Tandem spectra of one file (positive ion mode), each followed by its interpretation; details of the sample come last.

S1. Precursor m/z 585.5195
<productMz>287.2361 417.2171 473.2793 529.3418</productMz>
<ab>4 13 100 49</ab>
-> Best ion formula, uncertain: C39H69O3+. This ion alone may not settle the call. Some main peaks are unassigned, so the spectrum may be mixed. Retention time: 2893 s.

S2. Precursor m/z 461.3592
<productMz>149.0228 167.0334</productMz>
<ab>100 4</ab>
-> [M+H]+ of C29H48O4; a weak lead is 1-O-decyl 2-O-(9-methyldecyl) benzene-1,2-dicarboxylate, CCCCCCCCCCOC(=O)c1ccccc1C(=O)OCCCCCCCCC(C)C or something close to it. Likely class: Benzene and substituted derivatives. Estimated probability 0.52. Retention time: 2902 s.
Ranked candidates for C29H48O4 [M+H]+: 1-O-decyl 2-O-undecyl benzene-1,2-dicarboxylate, CCCCCCCCCCCOC(=O)c1ccccc1C(=O)OCCCCCCCCCC (0.25); CCCCCCCCCCCCCCOC(=O)c1ccccc1C(=O)OC(C(C)C)C(C)C (0.04); 2-O-heptan-2-yl 1-O-tetradecyl benzene-1,2-dicarboxylate, CCCCCCCCCCCCCCOC(=O)c1ccccc1C(=O)OC(C)CCCCC (0.03); 1-O-decyl 2-O-(9-methyldecyl) benzene-1,2-dicarboxylate, CCCCCCCCCCOC(=O)c1ccccc1C(=O)OCCCCCCCCC(C)C (0.03); not listed (0.65)

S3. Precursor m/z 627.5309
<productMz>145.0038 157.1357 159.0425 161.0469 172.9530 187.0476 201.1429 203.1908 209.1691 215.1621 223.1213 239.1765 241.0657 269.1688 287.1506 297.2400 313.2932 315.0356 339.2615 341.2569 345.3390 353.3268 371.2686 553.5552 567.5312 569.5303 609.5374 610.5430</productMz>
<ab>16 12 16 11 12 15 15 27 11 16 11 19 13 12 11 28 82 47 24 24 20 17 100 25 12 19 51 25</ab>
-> Composition C41H71O4+; not identified further. A better scan would help confirm this. Some main peaks are unassigned, so the spectrum may be mixed. Retention time: 2931 s.

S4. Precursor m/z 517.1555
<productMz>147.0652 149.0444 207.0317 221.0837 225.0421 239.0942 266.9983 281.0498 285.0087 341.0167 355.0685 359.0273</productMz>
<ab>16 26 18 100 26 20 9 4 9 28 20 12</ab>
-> Reads as siloxane background ion. Estimated probability 0.95. Retention time: 2941 s.

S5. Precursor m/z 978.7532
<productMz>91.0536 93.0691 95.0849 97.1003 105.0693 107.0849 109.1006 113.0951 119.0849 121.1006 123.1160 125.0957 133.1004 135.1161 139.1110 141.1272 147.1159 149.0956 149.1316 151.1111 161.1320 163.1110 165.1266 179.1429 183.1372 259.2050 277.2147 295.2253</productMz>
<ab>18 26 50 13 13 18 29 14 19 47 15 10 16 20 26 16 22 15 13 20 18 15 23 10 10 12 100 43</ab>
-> Fragments: 295.2253 C18H31O3+, 277.2147 C18H29O2+, 121.1006 C9H13+, 95.0849 C7H11+. Likely formula C57H100O11 ([M+NH4]+, ion C57H104NO11+). Likely class: Glycerolipids. Estimated probability 0.76. Retention time: 2958 s.

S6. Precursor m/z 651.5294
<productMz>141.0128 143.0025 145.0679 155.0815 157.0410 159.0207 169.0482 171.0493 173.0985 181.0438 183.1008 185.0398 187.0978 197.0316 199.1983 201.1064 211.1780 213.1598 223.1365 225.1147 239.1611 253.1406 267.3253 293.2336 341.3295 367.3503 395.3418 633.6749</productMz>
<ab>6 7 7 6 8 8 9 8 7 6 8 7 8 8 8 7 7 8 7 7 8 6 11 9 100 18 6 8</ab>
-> Composition C43H71O4+; not identified further. A better scan would help confirm this. Some main peaks are unassigned, so the spectrum may be mixed. Retention time: 2967 s.

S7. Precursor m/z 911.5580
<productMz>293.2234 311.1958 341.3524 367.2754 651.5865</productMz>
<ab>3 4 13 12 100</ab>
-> Likely formula C49H83O13P ([M+H]+, ion C49H84O13P+). Likely class: Glycerophospholipids. A better scan would help confirm this. Estimated probability 0.87. Retention time: 2971 s.

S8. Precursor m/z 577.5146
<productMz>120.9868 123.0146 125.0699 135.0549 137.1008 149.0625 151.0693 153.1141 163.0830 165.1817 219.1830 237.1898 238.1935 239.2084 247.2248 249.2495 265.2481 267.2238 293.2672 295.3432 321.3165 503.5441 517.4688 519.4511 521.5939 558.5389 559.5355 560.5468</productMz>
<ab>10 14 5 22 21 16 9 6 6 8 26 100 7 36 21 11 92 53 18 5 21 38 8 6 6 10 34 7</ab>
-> Composition C37H69O4+; not identified further. A better scan would help confirm this. Retention time: 2974 s.

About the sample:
Source: Homo sapiens
Instrument: LTQ Orbitrap Velos
Run details: material: Calu-3 2B4 cells; time: 0 hours; method: lipidomics, positive mode; treatment: MERS-CoV expressing RFP infection
Study: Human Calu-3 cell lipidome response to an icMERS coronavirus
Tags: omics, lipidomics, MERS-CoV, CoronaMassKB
